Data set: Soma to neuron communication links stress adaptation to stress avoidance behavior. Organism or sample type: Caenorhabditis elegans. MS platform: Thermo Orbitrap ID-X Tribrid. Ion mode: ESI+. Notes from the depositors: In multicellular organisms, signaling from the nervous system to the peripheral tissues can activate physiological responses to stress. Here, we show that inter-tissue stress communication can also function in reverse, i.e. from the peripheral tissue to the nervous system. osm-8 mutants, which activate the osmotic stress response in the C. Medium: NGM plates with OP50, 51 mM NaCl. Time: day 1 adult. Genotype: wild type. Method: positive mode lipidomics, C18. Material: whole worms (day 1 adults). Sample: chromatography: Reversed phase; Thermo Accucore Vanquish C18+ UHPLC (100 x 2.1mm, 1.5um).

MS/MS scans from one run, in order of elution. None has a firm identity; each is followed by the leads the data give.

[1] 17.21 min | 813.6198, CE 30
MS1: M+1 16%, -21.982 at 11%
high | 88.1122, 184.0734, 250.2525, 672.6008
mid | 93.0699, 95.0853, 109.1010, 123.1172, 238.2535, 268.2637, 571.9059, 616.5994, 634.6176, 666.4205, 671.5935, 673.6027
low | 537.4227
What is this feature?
The ion is C46H87NO8P+. Likely class: Glycerophospholipids. The selected precursor is its M+1 isotope peak.

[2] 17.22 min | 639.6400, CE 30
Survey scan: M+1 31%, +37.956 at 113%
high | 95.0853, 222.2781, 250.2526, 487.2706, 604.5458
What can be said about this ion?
Best ion formula, uncertain: C40H83N2O3+. Some main peaks are unassigned, so the spectrum may be mixed.

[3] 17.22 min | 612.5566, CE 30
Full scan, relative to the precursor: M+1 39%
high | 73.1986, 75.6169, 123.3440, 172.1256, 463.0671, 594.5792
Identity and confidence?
The ion is C37H74NO5+. A better scan would help confirm this. Some main peaks are unassigned, so the spectrum may be mixed.

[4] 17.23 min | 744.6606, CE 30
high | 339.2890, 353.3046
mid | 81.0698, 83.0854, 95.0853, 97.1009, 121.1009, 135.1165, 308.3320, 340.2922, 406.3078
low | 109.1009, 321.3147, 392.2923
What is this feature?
Small ions: 135.1165 C10H15+, 121.1009 C9H13+, 97.1009 C7H13+, 95.0853 C7H11+, 83.0854 C6H11+, 81.0698 C6H9+. The spectrum may be mixed.

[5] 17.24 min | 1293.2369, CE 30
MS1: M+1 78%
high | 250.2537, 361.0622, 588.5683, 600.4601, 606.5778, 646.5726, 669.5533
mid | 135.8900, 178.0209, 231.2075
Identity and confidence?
Reads as siloxane background ion. A better scan would help confirm this.

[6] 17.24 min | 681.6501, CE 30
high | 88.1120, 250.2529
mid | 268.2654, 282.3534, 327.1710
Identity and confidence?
Probably Cer 42:2;O3, C42H81NO4, as [M+NH4]+. The spectrum may be mixed.
Annotated peaks: 88.1120: C5H14N+ | 250.2529: C17H32N+

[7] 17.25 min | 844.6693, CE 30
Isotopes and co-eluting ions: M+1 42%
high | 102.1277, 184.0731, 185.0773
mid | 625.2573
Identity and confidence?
Tentatively the lipid PC 40:2 (C48H92NO8P, [M+H]+). The selected precursor is its M+2 isotope peak.

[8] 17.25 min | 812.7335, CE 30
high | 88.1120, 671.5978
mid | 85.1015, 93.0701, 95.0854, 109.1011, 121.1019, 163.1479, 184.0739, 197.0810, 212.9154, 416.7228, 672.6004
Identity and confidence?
Small ions: 163.1479 C12H19+, 109.1011 C8H13+, 95.0854 C7H11+, 93.0701 C7H9+, 88.1120 C5H14N+. The spectrum may be mixed.

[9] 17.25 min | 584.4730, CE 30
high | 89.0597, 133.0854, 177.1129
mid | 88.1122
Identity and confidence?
Best ion formula, uncertain: C30H66NO9+.
Annotated peaks: 89.0597: C4H9O2+ | 133.0854: C6H13O3+

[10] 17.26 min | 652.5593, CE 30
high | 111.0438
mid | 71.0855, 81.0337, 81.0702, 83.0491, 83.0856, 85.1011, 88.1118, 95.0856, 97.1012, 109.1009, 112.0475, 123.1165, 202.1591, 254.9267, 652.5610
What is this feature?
The ion is C40H75O6+. The selected precursor is its M+1 isotope peak. The spectrum may be mixed.

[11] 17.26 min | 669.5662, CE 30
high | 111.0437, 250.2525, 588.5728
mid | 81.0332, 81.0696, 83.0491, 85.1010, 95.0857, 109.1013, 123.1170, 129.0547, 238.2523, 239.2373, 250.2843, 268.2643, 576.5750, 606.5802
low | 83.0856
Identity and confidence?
Best ion formula, uncertain: C40H77O7+. Another ion of the same compound would help confirm this. Some main peaks are unassigned, so the spectrum may be mixed. The spectrum may be mixed.

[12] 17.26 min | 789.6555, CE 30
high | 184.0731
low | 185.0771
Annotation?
Probably PC O-37:1, C45H90NO7P, as [M+H]+. The selected precursor is its M+1 isotope peak. The spectrum may be mixed.

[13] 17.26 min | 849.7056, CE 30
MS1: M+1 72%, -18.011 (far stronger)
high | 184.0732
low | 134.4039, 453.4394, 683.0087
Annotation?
Best ion formula, uncertain: C47H98N2O8P+.
Annotated peaks: 184.0732: C5H15NO4P+ | 453.4394: C28H57N2O2+

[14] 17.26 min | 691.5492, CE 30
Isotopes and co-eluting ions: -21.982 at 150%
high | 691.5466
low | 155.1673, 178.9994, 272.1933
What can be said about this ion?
Best ion formula, uncertain: C40H76NaO7+. Another ion of the same compound would help confirm this.

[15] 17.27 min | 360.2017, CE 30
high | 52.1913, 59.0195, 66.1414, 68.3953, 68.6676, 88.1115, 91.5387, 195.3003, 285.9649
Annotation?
Best ion formula, uncertain: C17H30NO7+. Another ion of the same compound would help confirm this. Some main peaks are unassigned, so the spectrum may be mixed. The spectrum may be mixed.

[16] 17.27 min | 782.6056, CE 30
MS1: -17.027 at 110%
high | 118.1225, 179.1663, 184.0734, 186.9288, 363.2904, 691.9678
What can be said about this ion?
Best ion formula, uncertain: C45H85NO7P+. Likely class: Glycerophospholipids.
Annotated peaks: 118.1225: C6H16NO+ | 184.0734: C5H15NO4P+ | 363.2904: C26H37N+•

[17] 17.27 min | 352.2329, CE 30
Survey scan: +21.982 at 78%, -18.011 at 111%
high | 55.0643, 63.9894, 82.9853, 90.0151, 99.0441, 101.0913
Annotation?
Best ion formula, uncertain: C16H34NO7+. Another ion of the same compound would help confirm this. Some main peaks are unassigned, so the spectrum may be mixed.

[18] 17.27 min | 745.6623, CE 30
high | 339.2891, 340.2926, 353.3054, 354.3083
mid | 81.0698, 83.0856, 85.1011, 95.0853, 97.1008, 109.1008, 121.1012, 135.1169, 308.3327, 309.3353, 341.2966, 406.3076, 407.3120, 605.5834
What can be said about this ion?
Small ions: 135.1169 C10H15+, 121.1012 C9H13+, 109.1008 C8H13+, 97.1008 C7H13+, 95.0853 C7H11+, 85.1011 C6H13+, 83.0856 C6H11+, 81.0698 C6H9+. The spectrum may be mixed.

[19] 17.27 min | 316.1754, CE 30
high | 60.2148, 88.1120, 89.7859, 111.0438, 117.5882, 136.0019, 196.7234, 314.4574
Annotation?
Best ion formula, uncertain: C15H26NO6+. Some main peaks are unassigned, so the spectrum may be mixed. The spectrum may be mixed.

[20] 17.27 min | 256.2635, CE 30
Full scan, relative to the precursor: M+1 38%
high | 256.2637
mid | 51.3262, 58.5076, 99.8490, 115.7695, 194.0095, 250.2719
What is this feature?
Best ion formula, uncertain: C16H34NO+. Possibly formed in the source. Some main peaks are unassigned, so the spectrum may be mixed.

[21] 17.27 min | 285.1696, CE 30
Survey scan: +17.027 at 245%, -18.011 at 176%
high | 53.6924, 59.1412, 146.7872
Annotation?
Best ion formula, uncertain: C15H25O5+. Another ion of the same compound would help confirm this. Some main peaks are unassigned, so the spectrum may be mixed.

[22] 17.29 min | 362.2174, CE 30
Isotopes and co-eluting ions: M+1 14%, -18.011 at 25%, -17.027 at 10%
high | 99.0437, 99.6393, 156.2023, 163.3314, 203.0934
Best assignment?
Best ion formula, uncertain: C17H32NO7+. A better scan would help confirm this. Some main peaks are unassigned, so the spectrum may be mixed.

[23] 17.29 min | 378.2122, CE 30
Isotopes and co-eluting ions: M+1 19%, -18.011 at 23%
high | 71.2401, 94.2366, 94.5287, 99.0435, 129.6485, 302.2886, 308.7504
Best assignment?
Best ion formula, uncertain: C17H32NO8+. A better scan would help confirm this. Some main peaks are unassigned, so the spectrum may be mixed.

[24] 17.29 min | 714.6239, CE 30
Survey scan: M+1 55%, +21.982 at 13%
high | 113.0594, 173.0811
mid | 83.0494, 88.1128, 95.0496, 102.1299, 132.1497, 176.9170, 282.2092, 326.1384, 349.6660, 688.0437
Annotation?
C42H84NO7+; most likely C42H80O7 as [M+NH4]+. No structure assigned.
Annotated peaks: 83.0494: C5H7O+ | 95.0496: C6H7O+ | 113.0594: C6H9O2+ | 173.0811: C8H13O4+

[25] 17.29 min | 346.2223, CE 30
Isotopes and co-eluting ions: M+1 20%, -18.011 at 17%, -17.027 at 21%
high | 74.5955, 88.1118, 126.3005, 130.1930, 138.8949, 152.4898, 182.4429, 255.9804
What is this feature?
Best ion formula, uncertain: C17H32NO6+. Some main peaks are unassigned, so the spectrum may be mixed.
